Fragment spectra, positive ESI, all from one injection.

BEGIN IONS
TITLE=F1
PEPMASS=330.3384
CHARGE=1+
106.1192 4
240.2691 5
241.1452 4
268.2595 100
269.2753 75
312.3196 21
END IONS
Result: Best ion formula, uncertain: C20H44NO2+. This scan alone may not settle the call. Some main peaks are unassigned, so the spectrum may be mixed. Observed at 566 s.

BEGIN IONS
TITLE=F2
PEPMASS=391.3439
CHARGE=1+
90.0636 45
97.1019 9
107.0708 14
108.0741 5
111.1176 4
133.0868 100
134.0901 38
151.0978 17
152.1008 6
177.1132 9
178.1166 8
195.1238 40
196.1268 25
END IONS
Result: Tentatively 2-[2-[2-(2-tetradecoxyethoxy)ethoxy]ethoxy]ethanol, CCCCCCCCCCCCCCOCCOCCOCCOCCO or a related isomer (C22H46O5, [M+H]+). Class: Organooxygen compounds. Observed at 574 s.
Ranked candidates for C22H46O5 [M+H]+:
  2-[2-[2-(2-tetradecoxyethoxy)ethoxy]ethoxy]ethanol, CCCCCCCCCCCCCCOCCOCCOCCOCCO: 53%
  something else: 47%
Fragment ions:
  97.1019: C7H13+
  107.0708: C4H11O3+
  111.1176: C8H15+
  151.0978: C6H15O4+
  195.1238: C8H19O5+

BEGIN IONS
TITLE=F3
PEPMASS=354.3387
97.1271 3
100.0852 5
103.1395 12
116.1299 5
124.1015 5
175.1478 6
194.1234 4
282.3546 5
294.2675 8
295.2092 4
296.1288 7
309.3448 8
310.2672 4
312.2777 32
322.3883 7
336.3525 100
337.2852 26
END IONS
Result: Best ion formula, uncertain: C22H44NO2+. This scan alone may not settle the call. Some main peaks are unassigned, so the spectrum may be mixed. Observed at 575 s.

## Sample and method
Sample origin: Homo sapiens
Instrument: LTQ Orbitrap Velos
Strain: HEK293T
Time: 48 h
Material: cells
Project: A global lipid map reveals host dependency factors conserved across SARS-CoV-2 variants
